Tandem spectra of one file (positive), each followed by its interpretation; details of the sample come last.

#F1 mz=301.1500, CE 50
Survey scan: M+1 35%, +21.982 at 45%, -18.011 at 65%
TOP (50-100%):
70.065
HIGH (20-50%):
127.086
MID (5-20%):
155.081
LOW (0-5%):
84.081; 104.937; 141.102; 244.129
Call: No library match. Formula: undetermined. Small ions: 155.081 C7H11N2O2+, 127.086 C6H11N2O+, 70.065 C4H8N+. Often a marker: 70.065 (proline immonium); isomers are possible. Retention 9.1 min.

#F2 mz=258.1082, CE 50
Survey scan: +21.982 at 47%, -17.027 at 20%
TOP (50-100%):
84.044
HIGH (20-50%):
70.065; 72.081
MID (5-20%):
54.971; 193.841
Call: Best ion formula, uncertain: C10H16N3O5+. Retention 8.7 min.
Peak assignments: m/z 84.044 C4H6NO+; m/z 72.081 C4H10N+; m/z 70.065 C4H8N+

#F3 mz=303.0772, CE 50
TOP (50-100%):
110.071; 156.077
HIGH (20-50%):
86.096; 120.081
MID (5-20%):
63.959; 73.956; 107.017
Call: Composition C10H20KN2O4S+; not identified further. This ion alone may not settle the call. The spectrum may be mixed. Retention 9.3 min.

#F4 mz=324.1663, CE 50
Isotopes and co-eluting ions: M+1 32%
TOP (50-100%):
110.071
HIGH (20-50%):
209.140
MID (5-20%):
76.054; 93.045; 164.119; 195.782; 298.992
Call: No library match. Formula candidates: C14H22N5O4+ (score 0.32, explains 45%). Small ions: 110.071 C5H8N3+. Often a marker: 110.071 (histidine immonium); isomers are possible. Retention 8.0 min.

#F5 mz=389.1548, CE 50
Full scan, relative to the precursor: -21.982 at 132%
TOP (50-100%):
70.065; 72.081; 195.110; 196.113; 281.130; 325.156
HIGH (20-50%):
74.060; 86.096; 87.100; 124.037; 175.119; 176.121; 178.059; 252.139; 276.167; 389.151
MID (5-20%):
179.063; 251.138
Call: Likely formula C14H27N3O6S ([M+Na]+, ion C14H27N3NaO6S+). The selected precursor is its M+1 isotope peak. Retention 9.4 min.

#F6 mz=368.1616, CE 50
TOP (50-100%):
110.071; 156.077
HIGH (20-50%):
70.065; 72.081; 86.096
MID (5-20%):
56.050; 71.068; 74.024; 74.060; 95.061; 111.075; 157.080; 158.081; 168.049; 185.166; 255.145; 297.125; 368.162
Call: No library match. Formula: undetermined. Small ions: 158.081 C7H12NO3+, 156.077 C6H10N3O2+, 110.071 C5H8N3+, 95.061 C5H7N2+, 86.096 C5H12N+, 74.060 C3H8NO+, 74.024 C2H4NO2+, 72.081 C4H10N+, 70.065 C4H8N+, 56.050 C3H6N+. Often a marker: 110.071 (histidine immonium), 86.096 (leucine or isoleucine immonium), 70.065 (proline immonium); isomers are possible. The spectrum may be mixed. Retention 9.3 min.

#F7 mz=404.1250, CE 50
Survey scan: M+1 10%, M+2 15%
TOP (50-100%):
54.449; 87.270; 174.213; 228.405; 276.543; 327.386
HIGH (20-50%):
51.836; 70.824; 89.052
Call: Composition C14H27KN3O6S+; not identified further. This ion alone may not settle the call. Some main peaks are unassigned, so the spectrum may be mixed. Retention 9.4 min.

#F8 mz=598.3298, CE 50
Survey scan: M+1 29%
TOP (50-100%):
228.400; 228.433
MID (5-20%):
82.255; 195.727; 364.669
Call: Composition C25H44N9O8+; not identified further. This scan alone may not settle the call. Some main peaks are unassigned, so the spectrum may be mixed. Retention 8.0 min.

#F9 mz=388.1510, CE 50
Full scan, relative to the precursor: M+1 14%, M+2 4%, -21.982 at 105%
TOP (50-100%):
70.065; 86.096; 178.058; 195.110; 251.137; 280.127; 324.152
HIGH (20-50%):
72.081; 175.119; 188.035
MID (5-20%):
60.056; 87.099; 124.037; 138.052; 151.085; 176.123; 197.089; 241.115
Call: Likely formula C14H27N3O6S ([M+Na]+, ion C14H27N3NaO6S+). Retention 9.3 min.
Peak assignments: m/z 324.152 C13H23N3NaO5+ (loss of CH4OS); m/z 280.127 C11H19N3NaO4+; m/z 251.137 C11H20N2NaO3+; m/z 241.115 C9H18N2NaO4+; m/z 197.089 C7H14N2NaO3+; m/z 195.110 C8H16N2NaO2+; m/z 188.035 C5H11NNaO3S+; m/z 178.058 C6H9N3NaO2+; m/z 151.085 C6H12N2NaO+; m/z 138.052 C5H9NNaO2+; m/z 124.037 C4H7NNaO2+; m/z 86.096 C5H12N+; m/z 72.081 C4H10N+; m/z 70.065 C4H8N+

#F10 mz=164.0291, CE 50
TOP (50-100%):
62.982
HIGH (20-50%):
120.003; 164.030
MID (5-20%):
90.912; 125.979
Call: Reads as inorganic or metal-containing ion. Retention 9.1 min.

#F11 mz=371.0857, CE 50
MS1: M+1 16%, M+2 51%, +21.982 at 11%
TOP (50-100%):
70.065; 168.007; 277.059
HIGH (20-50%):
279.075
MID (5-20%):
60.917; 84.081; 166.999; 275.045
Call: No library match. Formula: undetermined. Losses from the precursor: C8H13NO5 to 168.007. Small ions: 84.081 C5H10N+, 70.065 C4H8N+. Often a marker: 84.081 (lysine or pipecolate immonium), 70.065 (proline immonium); isomers are possible. Retention 8.7 min.

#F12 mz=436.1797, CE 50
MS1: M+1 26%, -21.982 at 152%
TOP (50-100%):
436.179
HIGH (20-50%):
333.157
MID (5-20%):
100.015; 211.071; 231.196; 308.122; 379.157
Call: Best ion formula, uncertain: C17H27N5NaO7+. Retention 9.2 min.

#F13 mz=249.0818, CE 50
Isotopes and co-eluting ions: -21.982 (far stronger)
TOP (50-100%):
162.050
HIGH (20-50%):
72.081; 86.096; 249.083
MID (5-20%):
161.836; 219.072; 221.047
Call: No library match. Formula: undetermined. Losses from the precursor: CH2O to 219.072. Retention 8.9 min.

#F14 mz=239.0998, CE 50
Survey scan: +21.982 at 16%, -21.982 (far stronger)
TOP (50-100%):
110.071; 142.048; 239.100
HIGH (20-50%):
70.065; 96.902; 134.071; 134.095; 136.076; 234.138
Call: Best ion formula, uncertain: C9H16N2NaO4+. Retention 9.1 min.

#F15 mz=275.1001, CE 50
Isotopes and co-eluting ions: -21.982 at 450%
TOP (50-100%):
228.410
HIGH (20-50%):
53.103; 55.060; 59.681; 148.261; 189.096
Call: Best ion formula, uncertain: C12H16N2NaO4+. This ion alone may not settle the call. Some main peaks are unassigned, so the spectrum may be mixed. Retention 9.0 min.

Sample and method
Mass spectrometer: Thermo Orbitrap Exploris 240
Run type: pooled QC
Sample metadata: material: Bacterial cells
Title: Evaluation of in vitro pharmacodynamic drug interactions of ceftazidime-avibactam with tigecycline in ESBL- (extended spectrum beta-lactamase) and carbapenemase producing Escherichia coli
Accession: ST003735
